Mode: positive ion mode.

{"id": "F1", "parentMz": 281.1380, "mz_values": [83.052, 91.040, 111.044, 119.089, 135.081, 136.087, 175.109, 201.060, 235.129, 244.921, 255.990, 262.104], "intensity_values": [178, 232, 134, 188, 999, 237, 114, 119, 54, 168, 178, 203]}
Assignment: Tentative composition C15H21O5+. Some main peaks are unassigned, so the spectrum may be mixed. RT = 6.9 min

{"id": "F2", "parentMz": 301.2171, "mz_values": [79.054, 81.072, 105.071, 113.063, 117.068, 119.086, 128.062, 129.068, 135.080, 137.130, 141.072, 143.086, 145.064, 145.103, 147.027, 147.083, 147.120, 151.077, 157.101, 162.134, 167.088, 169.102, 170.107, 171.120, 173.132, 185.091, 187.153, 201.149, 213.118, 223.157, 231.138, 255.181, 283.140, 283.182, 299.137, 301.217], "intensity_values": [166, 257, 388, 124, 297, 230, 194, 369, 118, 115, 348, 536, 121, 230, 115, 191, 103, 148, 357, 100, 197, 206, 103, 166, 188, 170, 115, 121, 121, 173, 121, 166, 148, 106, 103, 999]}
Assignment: Composition C20H29O2+; not identified further. A better scan would help confirm this. Some main peaks are unassigned, so the spectrum may be mixed. RT = 6.9 min

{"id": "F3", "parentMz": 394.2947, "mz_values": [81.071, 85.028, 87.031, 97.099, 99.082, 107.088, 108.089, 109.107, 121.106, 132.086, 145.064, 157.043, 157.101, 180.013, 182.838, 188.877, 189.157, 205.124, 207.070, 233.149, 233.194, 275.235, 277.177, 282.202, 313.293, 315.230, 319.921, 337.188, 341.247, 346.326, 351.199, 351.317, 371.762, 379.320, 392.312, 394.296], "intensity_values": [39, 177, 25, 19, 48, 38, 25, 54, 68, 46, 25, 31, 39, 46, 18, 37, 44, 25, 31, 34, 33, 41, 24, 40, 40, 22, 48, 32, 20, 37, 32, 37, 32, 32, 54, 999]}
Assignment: Composition C23H40NO4+; not identified further. A better scan would help confirm this. RT = 6.9 min

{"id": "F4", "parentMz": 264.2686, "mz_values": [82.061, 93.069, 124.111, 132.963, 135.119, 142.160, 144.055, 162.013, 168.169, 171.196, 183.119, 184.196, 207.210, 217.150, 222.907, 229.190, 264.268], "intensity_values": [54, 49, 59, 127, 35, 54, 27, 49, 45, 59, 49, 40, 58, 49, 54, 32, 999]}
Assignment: Tentative composition C18H34N+. A better scan would help confirm this. RT = 7.0 min

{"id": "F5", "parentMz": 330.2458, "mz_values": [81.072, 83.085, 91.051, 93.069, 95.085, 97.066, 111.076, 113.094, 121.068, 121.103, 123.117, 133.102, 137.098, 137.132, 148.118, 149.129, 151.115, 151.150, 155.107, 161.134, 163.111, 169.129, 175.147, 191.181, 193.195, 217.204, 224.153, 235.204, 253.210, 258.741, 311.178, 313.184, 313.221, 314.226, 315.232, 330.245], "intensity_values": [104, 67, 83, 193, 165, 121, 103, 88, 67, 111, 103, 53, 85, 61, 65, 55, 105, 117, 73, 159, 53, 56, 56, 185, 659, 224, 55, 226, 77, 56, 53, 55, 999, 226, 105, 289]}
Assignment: Tentative composition C18H36NO2S+. (p = 0.55). RT = 7.0 min.
Fragment ions: 330.245 C18H36NO2S+ (precursor) | 313.221 C18H33O2S+ (loss of NH3) | 193.195 C14H25+ | 191.181 C14H23+ | 163.111 C11H15O+ | 155.107 C9H15O2+ | 137.132 C10H17+ | 123.117 C9H15+ | 121.068 C5H13OS+ | 95.085 C7H11+ | 93.069 C7H9+ | 83.085 C6H11+

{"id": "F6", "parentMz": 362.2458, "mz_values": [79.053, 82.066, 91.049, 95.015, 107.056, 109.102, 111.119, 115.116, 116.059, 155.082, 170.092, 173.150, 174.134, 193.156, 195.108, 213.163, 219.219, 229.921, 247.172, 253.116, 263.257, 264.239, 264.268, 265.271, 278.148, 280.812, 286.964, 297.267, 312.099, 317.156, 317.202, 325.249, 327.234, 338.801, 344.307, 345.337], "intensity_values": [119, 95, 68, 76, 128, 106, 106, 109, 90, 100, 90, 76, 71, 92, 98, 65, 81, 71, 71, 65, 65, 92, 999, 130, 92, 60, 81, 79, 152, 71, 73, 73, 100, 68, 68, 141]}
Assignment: Composition C18H37NO4P+; not identified further. RT = 7.0 min

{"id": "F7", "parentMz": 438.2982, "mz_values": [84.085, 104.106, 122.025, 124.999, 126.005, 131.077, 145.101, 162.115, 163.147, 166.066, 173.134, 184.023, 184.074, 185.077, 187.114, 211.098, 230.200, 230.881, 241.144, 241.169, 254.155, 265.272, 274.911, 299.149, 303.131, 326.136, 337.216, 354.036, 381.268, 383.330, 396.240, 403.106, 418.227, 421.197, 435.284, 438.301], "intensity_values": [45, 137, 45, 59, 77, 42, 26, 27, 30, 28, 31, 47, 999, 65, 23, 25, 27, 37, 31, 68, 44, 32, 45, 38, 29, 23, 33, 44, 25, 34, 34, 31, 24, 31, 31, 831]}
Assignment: Likely formula C21H44NO6P ([M+H]+, ion C21H45NO6P+). (p = 0.81). RT = 7.0 min.
Fragment ions: 438.301 C21H45NO6P+ (precursor) | 184.074 C5H15NO4P+

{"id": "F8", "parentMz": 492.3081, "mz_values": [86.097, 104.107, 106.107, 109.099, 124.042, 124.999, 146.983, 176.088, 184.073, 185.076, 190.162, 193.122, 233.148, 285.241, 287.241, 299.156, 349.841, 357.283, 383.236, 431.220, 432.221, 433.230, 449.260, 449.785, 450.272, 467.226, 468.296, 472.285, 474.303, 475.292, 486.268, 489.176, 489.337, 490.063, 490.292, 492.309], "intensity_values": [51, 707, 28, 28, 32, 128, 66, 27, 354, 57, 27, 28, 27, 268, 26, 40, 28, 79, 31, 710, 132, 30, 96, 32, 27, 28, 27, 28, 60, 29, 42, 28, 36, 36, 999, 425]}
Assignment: Composition C24H47NO7P+; not identified further. RT = 7.0 min

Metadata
Organism or sample type: Homo sapiens
Instrument: maXis 4G
Preparation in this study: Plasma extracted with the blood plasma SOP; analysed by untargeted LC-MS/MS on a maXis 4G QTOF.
Clinical group: healthy
Material: blood plasma
Dataset: Nobel twin study blood plasma
